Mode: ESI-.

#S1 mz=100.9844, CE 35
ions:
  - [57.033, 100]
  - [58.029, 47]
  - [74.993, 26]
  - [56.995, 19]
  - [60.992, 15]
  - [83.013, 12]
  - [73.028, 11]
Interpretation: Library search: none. No confident formula. The spectrum may be mixed. Retention time: 22.6 min.

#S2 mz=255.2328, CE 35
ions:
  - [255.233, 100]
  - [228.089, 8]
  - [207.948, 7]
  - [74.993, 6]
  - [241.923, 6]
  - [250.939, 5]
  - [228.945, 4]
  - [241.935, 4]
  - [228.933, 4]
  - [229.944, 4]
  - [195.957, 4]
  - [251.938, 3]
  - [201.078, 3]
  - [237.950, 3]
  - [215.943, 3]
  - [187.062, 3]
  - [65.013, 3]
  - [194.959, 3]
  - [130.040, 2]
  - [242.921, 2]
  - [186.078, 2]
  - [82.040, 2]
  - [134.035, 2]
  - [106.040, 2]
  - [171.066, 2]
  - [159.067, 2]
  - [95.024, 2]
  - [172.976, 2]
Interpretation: Ion formula C16H31O2-; adduct and structure open. Retention time: 23.5 min.

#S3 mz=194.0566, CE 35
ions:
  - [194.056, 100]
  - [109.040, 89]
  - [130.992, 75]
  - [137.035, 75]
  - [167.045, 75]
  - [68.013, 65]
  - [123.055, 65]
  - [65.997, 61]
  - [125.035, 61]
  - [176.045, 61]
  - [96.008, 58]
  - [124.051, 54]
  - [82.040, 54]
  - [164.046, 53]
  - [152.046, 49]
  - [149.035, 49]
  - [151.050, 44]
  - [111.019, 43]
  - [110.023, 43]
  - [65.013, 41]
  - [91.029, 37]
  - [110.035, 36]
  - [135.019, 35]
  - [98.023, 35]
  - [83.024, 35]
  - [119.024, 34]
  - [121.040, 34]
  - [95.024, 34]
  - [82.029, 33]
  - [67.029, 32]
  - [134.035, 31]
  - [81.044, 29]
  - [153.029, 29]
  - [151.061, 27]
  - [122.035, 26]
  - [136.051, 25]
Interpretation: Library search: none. No confident formula. Losses from the precursor: H2O to 176.045, HCN to 167.045, CH2O to 164.046, C2H2O to 152.046. By mass alone: 110.023 C5H4NO2-, 83.024 C3H3N2O-, 68.013 C3H2NO-. Retention time: 23.9 min.

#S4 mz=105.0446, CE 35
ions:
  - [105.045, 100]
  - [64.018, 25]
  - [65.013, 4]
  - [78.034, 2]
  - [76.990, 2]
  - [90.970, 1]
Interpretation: Likely formula C6H6N2 ([M-H]-, ion C6H5N2-). Estimated probability 0.75. Retention time: 23.6 min.

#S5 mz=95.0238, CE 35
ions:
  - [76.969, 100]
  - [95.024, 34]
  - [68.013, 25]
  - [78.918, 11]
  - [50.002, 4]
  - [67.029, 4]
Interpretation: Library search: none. No confident formula. By mass alone: 68.013 C3H2NO-. The spectrum may be mixed. Retention time: 24.0 min.

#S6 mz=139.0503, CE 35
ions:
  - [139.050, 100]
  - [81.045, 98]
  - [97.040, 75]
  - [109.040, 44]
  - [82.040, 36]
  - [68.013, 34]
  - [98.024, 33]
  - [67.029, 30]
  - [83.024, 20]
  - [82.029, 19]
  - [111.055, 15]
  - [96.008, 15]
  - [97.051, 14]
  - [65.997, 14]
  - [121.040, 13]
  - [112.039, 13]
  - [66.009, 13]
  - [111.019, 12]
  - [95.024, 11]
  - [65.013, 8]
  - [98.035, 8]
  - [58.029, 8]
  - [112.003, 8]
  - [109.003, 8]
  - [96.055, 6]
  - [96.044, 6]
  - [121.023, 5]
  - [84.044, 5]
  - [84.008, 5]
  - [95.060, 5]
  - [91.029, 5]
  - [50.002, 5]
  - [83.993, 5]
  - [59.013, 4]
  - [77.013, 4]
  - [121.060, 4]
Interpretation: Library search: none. Formula candidates: C6H7N2O2- (83% of fragment height). Losses from the precursor: H2O to 121.040, CO to 111.055, CH2O to 109.040, C2H2O to 97.040. By mass alone: 98.024 C4H4NO2-, 97.040 C4H5N2O-, 68.013 C3H2NO-. Retention time: 23.8 min.

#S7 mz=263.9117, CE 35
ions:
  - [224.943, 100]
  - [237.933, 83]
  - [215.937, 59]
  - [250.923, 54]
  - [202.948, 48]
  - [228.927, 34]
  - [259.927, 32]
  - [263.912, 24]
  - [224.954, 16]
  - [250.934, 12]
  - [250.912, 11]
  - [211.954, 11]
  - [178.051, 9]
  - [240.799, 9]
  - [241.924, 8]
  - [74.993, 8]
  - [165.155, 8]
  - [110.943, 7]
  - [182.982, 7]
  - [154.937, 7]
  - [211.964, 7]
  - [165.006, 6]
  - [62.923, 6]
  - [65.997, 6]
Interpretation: Reads as inorganic or metal-containing ion. Estimated probability 0.80. Retention time: 23.5 min.

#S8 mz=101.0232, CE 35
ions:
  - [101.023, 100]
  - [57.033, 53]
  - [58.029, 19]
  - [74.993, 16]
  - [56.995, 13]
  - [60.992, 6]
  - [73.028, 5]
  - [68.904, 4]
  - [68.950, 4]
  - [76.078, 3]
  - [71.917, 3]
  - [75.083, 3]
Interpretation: Tentative composition C4H5O3-. Estimated probability 0.83. Retention time: 22.5 min.

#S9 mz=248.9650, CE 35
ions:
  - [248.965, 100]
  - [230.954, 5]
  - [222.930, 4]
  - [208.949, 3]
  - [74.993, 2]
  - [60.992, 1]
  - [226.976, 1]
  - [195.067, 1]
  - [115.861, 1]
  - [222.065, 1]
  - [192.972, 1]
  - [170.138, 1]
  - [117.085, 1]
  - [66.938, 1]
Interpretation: Reads as inorganic or metal-containing ion. Estimated probability 0.80. Retention time: 23.1 min.

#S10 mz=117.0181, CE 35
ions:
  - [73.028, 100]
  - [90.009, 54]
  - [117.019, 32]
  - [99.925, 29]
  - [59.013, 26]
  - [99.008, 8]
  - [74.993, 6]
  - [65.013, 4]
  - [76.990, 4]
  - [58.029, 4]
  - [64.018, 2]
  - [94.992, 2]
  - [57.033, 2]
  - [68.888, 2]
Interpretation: Tentative composition C4H5O4-. Estimated probability 0.90. The spectrum may be mixed. Retention time: 22.7 min.

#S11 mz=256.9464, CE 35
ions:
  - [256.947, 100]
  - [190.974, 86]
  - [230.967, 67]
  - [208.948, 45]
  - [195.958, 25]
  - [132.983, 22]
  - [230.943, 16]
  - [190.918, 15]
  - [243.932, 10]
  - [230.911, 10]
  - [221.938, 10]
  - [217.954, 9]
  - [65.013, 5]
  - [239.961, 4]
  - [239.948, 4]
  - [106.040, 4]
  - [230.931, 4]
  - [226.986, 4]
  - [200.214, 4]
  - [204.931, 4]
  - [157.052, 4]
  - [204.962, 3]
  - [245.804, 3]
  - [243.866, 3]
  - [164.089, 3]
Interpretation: Reads as inorganic or metal-containing ion. Estimated probability 0.80. Retention time: 23.3 min.

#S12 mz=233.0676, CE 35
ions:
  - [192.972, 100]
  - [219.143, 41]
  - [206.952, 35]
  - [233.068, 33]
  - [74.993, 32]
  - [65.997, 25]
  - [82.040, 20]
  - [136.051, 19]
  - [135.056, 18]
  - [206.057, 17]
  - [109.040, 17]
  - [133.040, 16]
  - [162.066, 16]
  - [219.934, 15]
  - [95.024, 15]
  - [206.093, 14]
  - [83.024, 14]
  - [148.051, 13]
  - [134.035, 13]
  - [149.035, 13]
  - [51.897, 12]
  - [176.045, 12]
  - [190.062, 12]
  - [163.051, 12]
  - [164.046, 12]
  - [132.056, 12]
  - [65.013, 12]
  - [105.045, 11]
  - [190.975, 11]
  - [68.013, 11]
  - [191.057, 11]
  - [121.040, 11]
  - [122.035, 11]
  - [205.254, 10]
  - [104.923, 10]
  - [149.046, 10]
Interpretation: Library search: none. No confident formula. By mass alone: 83.024 C3H3N2O-, 68.013 C3H2NO-. The spectrum may be mixed. Retention time: 23.7 min.

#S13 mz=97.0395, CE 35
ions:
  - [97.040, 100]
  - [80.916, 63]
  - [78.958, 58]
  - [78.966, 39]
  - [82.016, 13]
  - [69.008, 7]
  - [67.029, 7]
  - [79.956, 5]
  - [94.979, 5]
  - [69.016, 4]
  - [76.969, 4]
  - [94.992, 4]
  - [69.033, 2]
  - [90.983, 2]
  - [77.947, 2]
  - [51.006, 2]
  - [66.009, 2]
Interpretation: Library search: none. No confident formula. Losses from the precursor: C2H4 to 69.008, CH2O to 67.029. By mass alone: 69.008 C2HN2O-, 67.029 C3H3N2-. Retention time: 23.5 min.

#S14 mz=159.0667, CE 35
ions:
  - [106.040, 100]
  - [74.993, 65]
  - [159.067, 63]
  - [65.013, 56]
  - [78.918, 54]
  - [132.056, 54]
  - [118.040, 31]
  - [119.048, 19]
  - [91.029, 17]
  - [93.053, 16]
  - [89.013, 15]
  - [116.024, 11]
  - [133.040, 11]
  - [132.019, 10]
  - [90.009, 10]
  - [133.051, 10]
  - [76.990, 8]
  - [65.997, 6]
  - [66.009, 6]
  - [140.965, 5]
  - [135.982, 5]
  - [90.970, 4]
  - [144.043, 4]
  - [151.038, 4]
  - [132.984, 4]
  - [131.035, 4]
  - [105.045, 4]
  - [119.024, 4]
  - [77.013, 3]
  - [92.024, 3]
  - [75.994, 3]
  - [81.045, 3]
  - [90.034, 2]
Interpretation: Likely formula C8H8N4 ([M-H]-, ion C8H7N4-). This scan alone may not settle the call. Estimated probability 0.79. Retention time: 23.0 min.

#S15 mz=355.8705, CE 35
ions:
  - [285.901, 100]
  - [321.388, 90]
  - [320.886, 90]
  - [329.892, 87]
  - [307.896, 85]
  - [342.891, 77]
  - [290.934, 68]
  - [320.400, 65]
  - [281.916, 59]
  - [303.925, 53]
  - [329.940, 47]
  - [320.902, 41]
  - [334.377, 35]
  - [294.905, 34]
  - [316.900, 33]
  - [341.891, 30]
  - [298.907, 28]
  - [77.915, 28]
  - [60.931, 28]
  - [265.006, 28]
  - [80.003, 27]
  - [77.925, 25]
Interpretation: Reads as inorganic or metal-containing ion. Estimated probability 0.65. Retention time: 22.7 min.

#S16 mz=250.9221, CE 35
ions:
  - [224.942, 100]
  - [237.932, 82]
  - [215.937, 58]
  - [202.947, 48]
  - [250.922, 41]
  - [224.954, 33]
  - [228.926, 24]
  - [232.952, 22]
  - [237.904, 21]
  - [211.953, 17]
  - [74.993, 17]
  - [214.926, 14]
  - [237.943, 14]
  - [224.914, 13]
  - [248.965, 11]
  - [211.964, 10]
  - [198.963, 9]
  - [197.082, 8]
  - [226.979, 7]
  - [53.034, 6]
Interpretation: Reads as inorganic or metal-containing ion. Estimated probability 0.80. Retention time: 23.0 min.

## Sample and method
Mass spectrometer: Q Exactive
Preparation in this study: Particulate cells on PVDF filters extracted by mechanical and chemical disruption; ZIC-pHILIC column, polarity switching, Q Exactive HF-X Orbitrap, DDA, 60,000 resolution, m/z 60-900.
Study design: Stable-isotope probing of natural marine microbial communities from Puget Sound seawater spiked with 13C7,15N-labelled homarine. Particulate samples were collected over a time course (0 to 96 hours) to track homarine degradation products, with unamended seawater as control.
Material: standard mix of compounds in water
Run type: standard
Method: HILIC negative mode DDA
Sample metadata: sample source: Standards
Data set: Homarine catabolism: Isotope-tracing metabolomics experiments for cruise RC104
